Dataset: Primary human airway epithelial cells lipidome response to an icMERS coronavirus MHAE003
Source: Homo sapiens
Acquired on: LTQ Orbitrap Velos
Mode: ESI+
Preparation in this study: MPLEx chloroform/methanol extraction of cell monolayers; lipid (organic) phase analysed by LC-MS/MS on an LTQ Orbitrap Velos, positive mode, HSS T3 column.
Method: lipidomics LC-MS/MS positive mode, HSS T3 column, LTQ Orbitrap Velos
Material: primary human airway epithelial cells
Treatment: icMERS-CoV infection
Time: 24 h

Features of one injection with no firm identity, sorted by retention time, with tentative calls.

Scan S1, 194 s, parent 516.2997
95.0492(66) C6H7O+;99.0441(582) C5H7O2+;103.0390(81) C4H7O3+;111.0441(406) C6H7O2+;113.0598(75) C6H9O2+;125.0596(182) C7H9O2+;129.0546(158) C6H9O3+;131.0702(141) C6H11O3+;133.0859(999) C6H13O3+;137.0597(77) C8H9O2+;151.0963(63) C6H15O4+;155.0702(441) C8H11O3+;173.0807(161) C8H13O4+;175.0963(73) C8H15O4+;177.1120(135) C8H17O4+;199.0961(69) C10H15O4+;217.1065(61) C10H17O5+;261.1330(92) C12H21O6+
Call: C22H46NO12+; most likely C22H42O12 as [M+NH4]+. No structure assigned. (p = 0.81).
Structure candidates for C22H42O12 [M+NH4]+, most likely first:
- 11% OCCOCCOCCOCCOC1COC2C(OCCOCCOCCOCCO)COC12
- 5% O=C(CCCCC(=O)OCCOCCOCCOCCO)OCCOCCOCCOCCO
- 84% not listed

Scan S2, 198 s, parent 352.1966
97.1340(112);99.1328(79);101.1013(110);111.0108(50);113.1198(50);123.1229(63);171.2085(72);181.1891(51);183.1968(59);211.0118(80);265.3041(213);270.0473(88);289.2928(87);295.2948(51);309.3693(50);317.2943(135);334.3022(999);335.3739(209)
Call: Best ion formula, uncertain: C15H30NO8+. A better scan would help confirm this. Much of the strong signal is not assigned to this ion.

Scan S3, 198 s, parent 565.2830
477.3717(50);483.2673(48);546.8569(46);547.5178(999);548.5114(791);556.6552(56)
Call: Best ion formula, uncertain: C24H46NaO13+. This ion alone may not settle the call.

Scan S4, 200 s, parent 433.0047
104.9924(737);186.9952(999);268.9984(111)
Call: Reads as salt cluster ion (C10H15O10Na6+). (p = 0.87)

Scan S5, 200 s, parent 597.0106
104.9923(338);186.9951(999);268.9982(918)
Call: Reads as salt cluster ion (C14H21O14Na8+). (p = 0.94)

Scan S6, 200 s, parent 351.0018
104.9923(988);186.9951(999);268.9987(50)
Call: Reads as salt cluster ion (C8H12O8Na5+). (p = 0.97)

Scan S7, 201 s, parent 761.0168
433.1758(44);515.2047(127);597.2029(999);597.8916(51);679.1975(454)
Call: Reads as salt cluster ion (C18H27O18Na10+). A better scan would help confirm this. (p = 0.84)

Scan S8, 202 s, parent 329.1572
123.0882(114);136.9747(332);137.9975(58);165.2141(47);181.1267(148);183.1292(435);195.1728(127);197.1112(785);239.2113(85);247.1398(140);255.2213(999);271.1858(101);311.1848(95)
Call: Best ion formula, uncertain: C14H26NaO7+. A better scan would help confirm this. Much of the strong signal is not assigned to this ion.

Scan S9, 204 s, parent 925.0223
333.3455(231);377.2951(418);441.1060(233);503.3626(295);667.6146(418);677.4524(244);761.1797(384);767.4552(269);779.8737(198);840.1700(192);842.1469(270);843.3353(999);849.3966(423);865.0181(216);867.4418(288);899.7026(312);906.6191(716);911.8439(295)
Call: Reads as salt cluster ion (C22H33O22Na12+). A better scan would help confirm this. (p = 0.84)

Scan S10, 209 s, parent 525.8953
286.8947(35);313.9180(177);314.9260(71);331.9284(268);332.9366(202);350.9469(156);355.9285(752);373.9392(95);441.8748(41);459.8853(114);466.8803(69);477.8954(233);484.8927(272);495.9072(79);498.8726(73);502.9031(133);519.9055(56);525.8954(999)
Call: Likely inorganic or metal-containing ion. (p = 0.80)

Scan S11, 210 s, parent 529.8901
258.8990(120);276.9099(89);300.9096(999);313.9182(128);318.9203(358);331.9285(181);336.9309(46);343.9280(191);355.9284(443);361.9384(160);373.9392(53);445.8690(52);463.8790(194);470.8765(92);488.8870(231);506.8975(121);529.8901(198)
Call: Likely inorganic or metal-containing ion. (p = 0.80)

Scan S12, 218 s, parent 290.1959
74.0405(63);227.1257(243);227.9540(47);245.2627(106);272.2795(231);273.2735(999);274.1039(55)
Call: Best ion formula, uncertain: C14H28NO5+. A better scan would help confirm this. Much of the strong signal is not assigned to this ion.

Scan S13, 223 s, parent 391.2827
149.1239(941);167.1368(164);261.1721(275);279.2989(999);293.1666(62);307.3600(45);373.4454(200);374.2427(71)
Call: Best ion formula, uncertain: C24H39O4+. A better scan would help confirm this. Much of the strong signal is not assigned to this ion.

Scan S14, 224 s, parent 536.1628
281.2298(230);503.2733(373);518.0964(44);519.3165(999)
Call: Likely siloxane background ion. A better scan would help confirm this. (p = 0.93)

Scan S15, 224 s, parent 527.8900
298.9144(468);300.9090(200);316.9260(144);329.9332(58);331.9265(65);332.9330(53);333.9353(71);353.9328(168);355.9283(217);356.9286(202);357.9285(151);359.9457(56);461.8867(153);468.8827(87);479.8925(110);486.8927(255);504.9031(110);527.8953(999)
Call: Likely inorganic or metal-containing ion. (p = 0.80)

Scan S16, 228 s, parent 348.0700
136.0605(999) C4H10NO4+;285.3488(58);313.3326(62);329.6568(80);330.3847(132);331.3583(89);340.3790(41)
Call: Best ion formula, uncertain: C10H15N5O7P+. (p = 0.73)

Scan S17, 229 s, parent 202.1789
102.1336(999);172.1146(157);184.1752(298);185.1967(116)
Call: Best ion formula, uncertain: C11H24NO2+. Much of the strong signal is not assigned to this ion.

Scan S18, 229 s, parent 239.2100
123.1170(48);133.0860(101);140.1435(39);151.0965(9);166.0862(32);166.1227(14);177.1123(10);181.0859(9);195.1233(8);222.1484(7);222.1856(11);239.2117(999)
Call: By mass alone: 140.1435 C9H18N+, 123.1170 C9H15+. No confident formula. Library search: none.

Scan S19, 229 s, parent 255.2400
140.1434(752) C9H18N+;255.2432(999) C15H31N2O+ precursor
Call: C15H31N2O+; most likely C15H30N2O as [M+H]+. No structure assigned. (p = 0.75)

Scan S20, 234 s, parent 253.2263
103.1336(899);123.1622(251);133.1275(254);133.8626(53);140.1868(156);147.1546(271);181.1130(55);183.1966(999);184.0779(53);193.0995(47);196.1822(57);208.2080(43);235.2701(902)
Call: Best ion formula, uncertain: C15H29N2O+. A better scan would help confirm this. Much of the strong signal is not assigned to this ion.

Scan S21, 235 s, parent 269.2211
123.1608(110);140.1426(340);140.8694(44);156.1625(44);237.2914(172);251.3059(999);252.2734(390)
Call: Best ion formula, uncertain: C15H29N2O2+. A better scan would help confirm this. Much of the strong signal is not assigned to this ion.

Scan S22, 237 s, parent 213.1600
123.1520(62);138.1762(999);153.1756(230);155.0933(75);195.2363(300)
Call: Best ion formula, uncertain: C11H21N2O2+. A better scan would help confirm this. Much of the strong signal is not assigned to this ion.

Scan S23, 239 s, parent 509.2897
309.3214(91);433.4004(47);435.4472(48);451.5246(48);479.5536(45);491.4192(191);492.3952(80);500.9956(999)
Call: Best ion formula, uncertain: C22H46NaO11+. This ion alone may not settle the call.

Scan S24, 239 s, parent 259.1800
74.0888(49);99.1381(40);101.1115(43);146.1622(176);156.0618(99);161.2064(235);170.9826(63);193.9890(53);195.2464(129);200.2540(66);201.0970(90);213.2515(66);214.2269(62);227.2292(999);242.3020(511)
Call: Best ion formula, uncertain: C16H23N2O+. A better scan would help confirm this. Much of the strong signal is not assigned to this ion.

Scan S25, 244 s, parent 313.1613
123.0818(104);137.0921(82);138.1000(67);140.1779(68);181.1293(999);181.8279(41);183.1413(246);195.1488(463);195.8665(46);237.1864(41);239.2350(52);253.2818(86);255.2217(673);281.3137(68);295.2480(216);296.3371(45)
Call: Best ion formula, uncertain: C14H26NaO6+. A better scan would help confirm this. Much of the strong signal is not assigned to this ion.
